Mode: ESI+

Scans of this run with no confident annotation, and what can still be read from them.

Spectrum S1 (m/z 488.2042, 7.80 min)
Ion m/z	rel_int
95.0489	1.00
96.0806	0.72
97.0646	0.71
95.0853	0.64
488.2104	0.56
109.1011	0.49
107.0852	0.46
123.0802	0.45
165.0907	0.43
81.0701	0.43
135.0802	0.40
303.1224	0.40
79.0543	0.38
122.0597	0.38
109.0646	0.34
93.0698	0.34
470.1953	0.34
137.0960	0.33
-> Low-mass fragments fit 137.0960 C9H13O+, 135.0802 C9H11O+, 123.0802 C8H11O+, 122.0597 C7H8NO+, 109.1011 C8H13+, 109.0646 C7H9O+, 107.0852 C8H11+, 97.0646 C6H9O+, 96.0806 C6H10N+, 95.0853 C7H11+, 95.0489 C6H7O+, 93.0698 C7H9+, 81.0701 C6H9+, 79.0543 C6H7+. Candidate ion formulas, none certain: C29H30NO6+ (100% of fragment height).

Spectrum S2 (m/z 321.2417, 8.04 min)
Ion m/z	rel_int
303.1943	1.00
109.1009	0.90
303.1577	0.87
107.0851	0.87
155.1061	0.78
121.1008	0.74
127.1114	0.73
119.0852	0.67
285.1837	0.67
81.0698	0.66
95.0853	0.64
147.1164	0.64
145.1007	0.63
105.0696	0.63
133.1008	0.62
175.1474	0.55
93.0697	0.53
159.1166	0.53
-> C20H33O3+; most likely C20H32O3 as [M+H]+. No structure assigned. Confidence 0.72.
Peak assignments: 175.1474 C13H19+ (C7H14O3 lost) | 159.1166 C12H15+ (C8H18O3 lost) | 155.1061 C9H15O2+ (C11H18O lost) | 147.1164 C11H15+ (C9H18O3 lost) | 127.1114 C8H15O+ (C12H18O2 lost) | 119.0852 C9H11+ | 109.1009 C8H13+ | 107.0851 C8H11+ | 105.0696 C8H9+ | 95.0853 C7H11+ | 93.0697 C7H9+ | 81.0698 C6H9+

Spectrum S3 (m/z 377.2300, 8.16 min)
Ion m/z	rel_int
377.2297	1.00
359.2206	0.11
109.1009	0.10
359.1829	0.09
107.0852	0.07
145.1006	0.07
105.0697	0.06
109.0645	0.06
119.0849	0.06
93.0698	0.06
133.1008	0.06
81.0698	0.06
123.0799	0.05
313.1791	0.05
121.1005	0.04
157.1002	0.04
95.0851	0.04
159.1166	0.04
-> Best ion formula, uncertain: C20H34NaO5+. This ion alone may not settle the call. Confidence 0.82.
Peak assignments: 377.2297 C20H34NaO5+ (precursor) | 159.1166 C12H15+ | 157.1002 C12H13+ | 123.0799 C8H11O+ | 119.0849 C9H11+ | 109.1009 C8H13+ | 109.0645 C7H9O+ | 107.0852 C8H11+ | 105.0697 C8H9+ | 95.0851 C7H11+ | 93.0698 C7H9+ | 81.0698 C6H9+

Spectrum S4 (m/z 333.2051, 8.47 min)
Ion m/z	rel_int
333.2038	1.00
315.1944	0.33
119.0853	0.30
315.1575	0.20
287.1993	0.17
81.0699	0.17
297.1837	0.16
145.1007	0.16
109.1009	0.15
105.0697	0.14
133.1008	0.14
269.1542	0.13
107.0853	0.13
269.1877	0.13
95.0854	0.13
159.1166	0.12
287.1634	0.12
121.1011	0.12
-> C20H29O4+; most likely C20H28O4 as [M+H]+. No structure assigned. Confidence 0.87.
Peak assignments: 333.2038 C20H29O4+ (precursor) | 315.1944 C20H27O3+ (H2O lost) | 297.1837 C20H25O2+ (2 H2O lost) | 287.1993 C19H27O2+ (CH2O2 lost) | 287.1634 C18H23O3+ (C2H6O lost) | 159.1166 C12H15+ (C8H14O4 lost) | 119.0853 C9H11+ | 109.1009 C8H13+ | 107.0853 C8H11+ | 105.0697 C8H9+ | 95.0854 C7H11+ | 81.0699 C6H9+

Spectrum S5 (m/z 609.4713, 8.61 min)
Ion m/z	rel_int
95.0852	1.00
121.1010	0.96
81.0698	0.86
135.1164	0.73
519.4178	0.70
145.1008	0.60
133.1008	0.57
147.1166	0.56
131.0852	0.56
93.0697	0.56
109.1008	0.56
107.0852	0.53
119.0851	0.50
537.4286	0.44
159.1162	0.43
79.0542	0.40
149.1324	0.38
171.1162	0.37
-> Best ion formula, uncertain: C36H65O7+. Confidence 0.55.
Peak assignments: 537.4286 C36H57O3+ (H8O4 lost) | 519.4178 C36H55O2+ (H10O5 lost) | 171.1162 C13H15+ | 159.1162 C12H15+ | 149.1324 C11H17+ | 147.1166 C11H15+ | 135.1164 C10H15+ | 131.0852 C10H11+ | 119.0851 C9H11+ | 109.1008 C8H13+ | 107.0852 C8H11+ | 95.0852 C7H11+ | 93.0697 C7H9+ | 81.0698 C6H9+ | 79.0542 C6H7+

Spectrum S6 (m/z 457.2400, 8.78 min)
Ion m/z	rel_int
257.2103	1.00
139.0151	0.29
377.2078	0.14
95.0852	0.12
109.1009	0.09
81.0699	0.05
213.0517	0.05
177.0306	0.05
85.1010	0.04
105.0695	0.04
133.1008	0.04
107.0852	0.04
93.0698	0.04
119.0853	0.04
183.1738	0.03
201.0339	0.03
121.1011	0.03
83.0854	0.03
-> Low-mass fragments fit 109.1009 C8H13+, 95.0852 C7H11+, 81.0699 C6H9+. Candidate ion formulas, none certain: C21H38NaO9+ (90% of fragment height).

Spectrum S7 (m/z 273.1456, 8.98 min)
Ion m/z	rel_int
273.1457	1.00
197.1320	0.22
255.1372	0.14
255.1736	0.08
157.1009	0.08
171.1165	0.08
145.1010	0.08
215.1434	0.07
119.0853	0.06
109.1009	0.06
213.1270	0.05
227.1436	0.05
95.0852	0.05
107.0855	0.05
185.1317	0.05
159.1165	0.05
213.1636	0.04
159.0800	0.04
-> Low-mass fragments fit 159.1165 C12H15+, 119.0853 C9H11+, 109.1009 C8H13+, 107.0855 C8H11+, 95.0852 C7H11+.

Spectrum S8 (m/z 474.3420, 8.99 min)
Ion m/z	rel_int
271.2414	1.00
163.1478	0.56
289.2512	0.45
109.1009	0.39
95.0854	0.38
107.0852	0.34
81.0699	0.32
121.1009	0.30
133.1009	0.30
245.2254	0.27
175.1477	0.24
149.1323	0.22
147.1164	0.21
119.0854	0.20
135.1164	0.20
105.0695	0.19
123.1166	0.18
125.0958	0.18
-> C25H48NO7+; most likely C25H44O7 as [M+NH4]+. No structure assigned. Likely class: Prenol lipids. Confidence 0.96.
Peak assignments: 245.2254 C18H29+ | 175.1477 C13H19+ | 163.1478 C12H19+ | 149.1323 C11H17+ | 147.1164 C11H15+ | 135.1164 C10H15+ | 125.0958 C8H13O+ | 123.1166 C9H15+ | 119.0854 C9H11+ | 109.1009 C8H13+ | 107.0852 C8H11+ | 105.0695 C8H9+ | 95.0854 C7H11+ | 81.0699 C6H9+

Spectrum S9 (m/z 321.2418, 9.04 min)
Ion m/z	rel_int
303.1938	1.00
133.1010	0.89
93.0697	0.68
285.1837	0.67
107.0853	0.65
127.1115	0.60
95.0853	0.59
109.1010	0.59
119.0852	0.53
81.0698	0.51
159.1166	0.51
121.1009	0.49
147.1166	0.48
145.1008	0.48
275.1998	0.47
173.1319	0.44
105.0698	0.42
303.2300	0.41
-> C20H33O3+; most likely C20H32O3 as [M+H]+. No structure assigned. Confidence 0.92.
Peak assignments: 303.2300 C20H31O2+ (H2O lost) | 275.1998 C18H27O2+ (C2H6O lost) | 173.1319 C13H17+ (C7H16O3 lost) | 159.1166 C12H15+ (C8H18O3 lost) | 147.1166 C11H15+ (C9H18O3 lost) | 127.1115 C8H15O+ (C12H18O2 lost) | 119.0852 C9H11+ | 109.1010 C8H13+ | 107.0853 C8H11+ | 105.0698 C8H9+ | 95.0853 C7H11+ | 93.0697 C7H9+ | 81.0698 C6H9+

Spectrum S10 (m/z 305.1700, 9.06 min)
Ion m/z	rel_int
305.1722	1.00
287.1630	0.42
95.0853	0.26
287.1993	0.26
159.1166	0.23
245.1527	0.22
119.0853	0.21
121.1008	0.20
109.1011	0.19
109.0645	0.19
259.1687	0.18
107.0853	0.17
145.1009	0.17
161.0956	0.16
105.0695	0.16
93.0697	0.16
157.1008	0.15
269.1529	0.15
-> Low-mass fragments fit 109.1011 C8H13+, 109.0645 C7H9O+, 107.0853 C8H11+, 105.0695 C8H9+, 95.0853 C7H11+, 93.0697 C7H9+.

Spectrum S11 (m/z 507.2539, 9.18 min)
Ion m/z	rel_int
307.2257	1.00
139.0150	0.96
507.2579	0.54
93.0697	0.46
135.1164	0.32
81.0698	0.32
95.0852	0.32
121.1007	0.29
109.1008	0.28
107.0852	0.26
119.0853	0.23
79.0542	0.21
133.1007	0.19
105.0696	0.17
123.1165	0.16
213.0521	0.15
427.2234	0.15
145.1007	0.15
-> Best ion formula, uncertain: C25H40NaO9+. This ion alone may not settle the call. Confidence 0.59.
Peak assignments: 507.2579 C25H40NaO9+ (precursor) | 307.2257 C19H31O3+ | 213.0521 C11H10NaO3+ | 135.1164 C10H15+ | 123.1165 C9H15+ | 119.0853 C9H11+ | 109.1008 C8H13+ | 107.0852 C8H11+ | 105.0696 C8H9+ | 95.0852 C7H11+ | 93.0697 C7H9+ | 81.0698 C6H9+ | 79.0542 C6H7+

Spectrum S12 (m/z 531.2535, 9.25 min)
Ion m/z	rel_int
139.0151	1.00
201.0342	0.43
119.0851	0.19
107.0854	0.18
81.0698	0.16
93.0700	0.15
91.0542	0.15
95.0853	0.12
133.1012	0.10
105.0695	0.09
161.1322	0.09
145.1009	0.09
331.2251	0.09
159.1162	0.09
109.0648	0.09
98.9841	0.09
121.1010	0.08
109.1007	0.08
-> Low-mass fragments fit 161.1322 C12H17+, 159.1162 C12H15+, 119.0851 C9H11+, 109.1007 C8H13+, 109.0648 C7H9O+, 107.0854 C8H11+, 105.0695 C8H9+, 95.0853 C7H11+, 93.0700 C7H9+, 91.0542 C7H7+, 81.0698 C6H9+. Commonly read as 91.0542 (benzyl or tropylium), though other structures fit. Candidate ion formulas, none certain: C26H44O7PS+ (100% of fragment height).

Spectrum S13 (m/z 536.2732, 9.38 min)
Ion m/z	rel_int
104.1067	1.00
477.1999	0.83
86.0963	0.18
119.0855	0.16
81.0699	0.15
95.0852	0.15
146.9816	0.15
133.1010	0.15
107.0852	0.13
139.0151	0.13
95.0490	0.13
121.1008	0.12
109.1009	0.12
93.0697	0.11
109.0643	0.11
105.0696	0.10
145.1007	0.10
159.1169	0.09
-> Precursor loses C3H9N to 477.1999. Low-mass fragments fit 159.1169 C12H15+, 119.0855 C9H11+, 109.1009 C8H13+, 109.0643 C7H9O+, 107.0852 C8H11+, 105.0696 C8H9+, 104.1067 C5H14NO+, 95.0852 C7H11+, 95.0490 C6H7O+, 93.0697 C7H9+, 86.0963 C5H12N+, 81.0699 C6H9+. Commonly read as 104.1067 (choline), though other structures fit. Candidate ion formulas, none certain: C26H44NNaO7P+ (100% of fragment height).

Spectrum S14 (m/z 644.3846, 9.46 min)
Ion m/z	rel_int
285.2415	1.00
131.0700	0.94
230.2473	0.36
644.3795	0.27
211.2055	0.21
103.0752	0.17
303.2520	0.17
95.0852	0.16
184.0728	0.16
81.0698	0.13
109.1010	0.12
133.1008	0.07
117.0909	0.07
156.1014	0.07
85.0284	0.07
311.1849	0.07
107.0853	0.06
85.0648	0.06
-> Ion formula C29H58NO14+; adduct and structure open. A better scan would help confirm this. Confidence 0.96.
Peak assignments: 644.3795 C29H58NO14+ (precursor) | 311.1849 C17H27O5+ | 303.2520 C17H35O4+ | 285.2415 C17H33O3+ | 230.2473 C14H32NO+ | 211.2055 C14H27O+ | 184.0728 C9H12O4+• | 156.1014 C8H14NO2+ | 131.0700 C6H11O3+ | 117.0909 C6H13O2+ | 109.1010 C8H13+ | 107.0853 C8H11+ | 103.0752 C5H11O2+ | 95.0852 C7H11+ | 85.0648 C5H9O+ | 85.0284 C4H5O2+ | 81.0698 C6H9+

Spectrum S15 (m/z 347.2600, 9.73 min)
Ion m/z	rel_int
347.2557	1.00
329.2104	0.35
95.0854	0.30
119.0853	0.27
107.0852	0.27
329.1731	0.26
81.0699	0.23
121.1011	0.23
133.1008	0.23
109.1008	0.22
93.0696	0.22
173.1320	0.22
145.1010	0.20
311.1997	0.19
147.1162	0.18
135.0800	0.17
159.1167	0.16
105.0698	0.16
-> Low-mass fragments fit 147.1162 C11H15+, 135.0800 C9H11O+, 119.0853 C9H11+, 109.1008 C8H13+, 107.0852 C8H11+, 105.0698 C8H9+, 95.0854 C7H11+, 93.0696 C7H9+, 81.0699 C6H9+.

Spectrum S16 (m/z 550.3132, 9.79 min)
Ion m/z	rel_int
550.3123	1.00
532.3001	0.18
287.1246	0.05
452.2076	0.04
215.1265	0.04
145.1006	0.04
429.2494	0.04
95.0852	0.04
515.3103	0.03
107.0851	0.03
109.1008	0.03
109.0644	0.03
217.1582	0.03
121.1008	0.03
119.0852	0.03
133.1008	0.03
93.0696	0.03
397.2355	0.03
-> Best ion formula, uncertain: C31H45NNaO6+. This ion alone may not settle the call. Confidence 0.79.
Peak assignments: 550.3123 C31H45NNaO6+ (precursor) | 532.3001 C31H43NNaO5+ (H2O lost) | 429.2494 C25H35NO5+• | 287.1246 C15H20NaO4+ | 217.1582 C15H21O+ | 215.1265 C11H19O4+ | 119.0852 C9H11+ | 109.1008 C8H13+ | 109.0644 C7H9O+ | 107.0851 C8H11+ | 95.0852 C7H11+ | 93.0696 C7H9+

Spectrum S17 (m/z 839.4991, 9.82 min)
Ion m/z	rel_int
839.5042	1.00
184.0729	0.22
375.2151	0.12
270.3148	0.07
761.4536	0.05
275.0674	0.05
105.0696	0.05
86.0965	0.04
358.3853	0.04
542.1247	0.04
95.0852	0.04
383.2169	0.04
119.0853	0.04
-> Precursor loses C6H6 to 761.4536. Low-mass fragments fit 119.0853 C9H11+, 105.0696 C8H9+, 95.0852 C7H11+, 86.0965 C5H12N+.

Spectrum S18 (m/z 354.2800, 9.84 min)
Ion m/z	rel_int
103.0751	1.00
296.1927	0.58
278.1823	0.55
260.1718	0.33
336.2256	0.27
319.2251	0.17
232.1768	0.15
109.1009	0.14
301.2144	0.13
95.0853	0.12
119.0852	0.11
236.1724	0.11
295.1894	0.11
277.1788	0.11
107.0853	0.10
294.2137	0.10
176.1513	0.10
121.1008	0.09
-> Low-mass fragments fit 119.0852 C9H11+, 109.1009 C8H13+, 107.0853 C8H11+, 103.0751 C5H11O2+, 95.0853 C7H11+.

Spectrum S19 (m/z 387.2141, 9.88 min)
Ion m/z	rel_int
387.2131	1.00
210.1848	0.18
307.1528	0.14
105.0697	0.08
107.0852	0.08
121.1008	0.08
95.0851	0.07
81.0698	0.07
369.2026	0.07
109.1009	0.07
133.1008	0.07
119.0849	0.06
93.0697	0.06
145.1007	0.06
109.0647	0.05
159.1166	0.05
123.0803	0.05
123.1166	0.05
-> Precursor loses H2O to 369.2026. Low-mass fragments fit 159.1166 C12H15+, 123.1166 C9H15+, 123.0803 C8H11O+, 119.0849 C9H11+, 109.1009 C8H13+, 109.0647 C7H9O+, 107.0852 C8H11+, 105.0697 C8H9+, 95.0851 C7H11+, 93.0697 C7H9+, 81.0698 C6H9+.

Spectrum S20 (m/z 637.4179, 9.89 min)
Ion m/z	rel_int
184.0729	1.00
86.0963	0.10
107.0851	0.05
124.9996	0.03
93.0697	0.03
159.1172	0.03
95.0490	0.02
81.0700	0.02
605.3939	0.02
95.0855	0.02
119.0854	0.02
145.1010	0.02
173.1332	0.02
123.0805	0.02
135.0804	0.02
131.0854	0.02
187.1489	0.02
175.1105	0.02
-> Best ion formula, uncertain: C31H62N2O9P+.
Peak assignments: 184.0729 C5H15NO4P+ | 107.0851 C8H11+ | 86.0963 C5H12N+

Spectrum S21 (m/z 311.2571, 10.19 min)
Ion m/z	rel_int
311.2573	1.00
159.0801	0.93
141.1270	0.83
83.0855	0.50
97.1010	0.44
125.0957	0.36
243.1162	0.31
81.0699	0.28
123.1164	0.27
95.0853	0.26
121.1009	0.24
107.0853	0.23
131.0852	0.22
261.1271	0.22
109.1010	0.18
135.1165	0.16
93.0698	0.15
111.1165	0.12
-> Best ion formula, uncertain: C19H35O3+. Confidence 0.65.
Peak assignments: 311.2573 C19H35O3+ (precursor) | 141.1270 C9H17O+ (C10H18O2 lost) | 135.1165 C10H15+ (C9H20O3 lost) | 131.0852 C10H11+ (C9H24O3 lost) | 125.0957 C8H13O+ (C11H22O2 lost) | 123.1164 C9H15+ (C10H20O3 lost) | 111.1165 C8H15+ | 109.1010 C8H13+ | 107.0853 C8H11+ | 97.1010 C7H13+ | 95.0853 C7H11+ | 93.0698 C7H9+ | 83.0855 C6H11+ | 81.0699 C6H9+

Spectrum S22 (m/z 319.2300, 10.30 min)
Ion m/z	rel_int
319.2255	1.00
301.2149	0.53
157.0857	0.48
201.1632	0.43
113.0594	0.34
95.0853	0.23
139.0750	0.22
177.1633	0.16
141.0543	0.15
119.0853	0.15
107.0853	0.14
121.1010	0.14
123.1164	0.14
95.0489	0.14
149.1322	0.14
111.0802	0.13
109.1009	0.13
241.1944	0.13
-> Low-mass fragments fit 119.0853 C9H11+, 113.0594 C6H9O2+, 111.0802 C7H11O+, 109.1009 C8H13+, 107.0853 C8H11+, 95.0853 C7H11+, 95.0489 C6H7O+.

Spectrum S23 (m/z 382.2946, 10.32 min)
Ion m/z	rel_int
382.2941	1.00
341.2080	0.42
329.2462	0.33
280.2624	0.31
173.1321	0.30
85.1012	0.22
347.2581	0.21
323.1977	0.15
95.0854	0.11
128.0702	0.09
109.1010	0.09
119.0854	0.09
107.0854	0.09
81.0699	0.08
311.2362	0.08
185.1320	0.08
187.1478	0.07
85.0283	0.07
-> Ion formula C22H40NO4+; adduct and structure open. Confidence 0.99.
Peak assignments: 382.2941 C22H40NO4+ (precursor) | 347.2581 C22H35O3+ (H2O + NH3 lost) | 329.2462 C22H33O2+ (2 H2O + NH3 lost) | 311.2362 C22H31O+ (H9NO3 lost) | 280.2624 C18H34NO+ (C4H6O3 lost) | 187.1478 C14H19+ (C8H21NO4 lost) | 185.1320 C14H17+ (C8H23NO4 lost) | 173.1321 C13H17+ | 119.0854 C9H11+ | 109.1010 C8H13+ | 107.0854 C8H11+ | 95.0854 C7H11+ | 85.1012 C6H13+ | 85.0283 C4H5O2+ | 81.0699 C6H9+

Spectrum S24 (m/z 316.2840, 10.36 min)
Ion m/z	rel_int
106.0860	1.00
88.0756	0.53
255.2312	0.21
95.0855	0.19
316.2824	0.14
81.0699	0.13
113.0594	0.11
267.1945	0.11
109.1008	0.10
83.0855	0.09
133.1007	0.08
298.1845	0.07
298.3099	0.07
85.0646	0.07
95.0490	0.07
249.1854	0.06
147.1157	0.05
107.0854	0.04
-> Tentatively N,N-bis(2-hydroxyethyl)tetradecanamide, CCCCCCCCCCCCCC(=O)N(CCO)CCO or a related isomer (C18H37NO3, [M+H]+). Likely class: Fatty Acyls. Confidence 0.66.
Peak assignments: 316.2824 C18H38NO3+ (precursor) | 255.2312 C16H31O2+ (C2H7NO lost) | 147.1157 C11H15+ (C7H23NO3 lost) | 113.0594 C6H9O2+ | 109.1008 C8H13+ | 106.0860 C4H12NO2+ | 95.0855 C7H11+ | 95.0490 C6H7O+ | 88.0756 C4H10NO+ | 85.0646 C5H9O+ | 83.0855 C6H11+ | 81.0699 C6H9+
Candidates for C18H37NO3 [M+H]+, with the chance of each: N,N-bis(2-hydroxyethyl)tetradecanamide, CCCCCCCCCCCCCC(=O)N(CCO)CCO, p=0.66 | something else, p=0.34

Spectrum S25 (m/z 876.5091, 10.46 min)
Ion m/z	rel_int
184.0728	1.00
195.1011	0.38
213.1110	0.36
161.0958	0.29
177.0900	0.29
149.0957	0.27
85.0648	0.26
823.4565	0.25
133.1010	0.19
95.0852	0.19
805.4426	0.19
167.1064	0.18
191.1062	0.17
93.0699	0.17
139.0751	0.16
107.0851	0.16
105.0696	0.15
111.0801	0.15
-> Low-mass fragments fit 149.0957 C10H13O+, 111.0801 C7H11O+, 107.0851 C8H11+, 105.0696 C8H9+, 95.0852 C7H11+, 93.0699 C7H9+, 85.0648 C5H9O+.
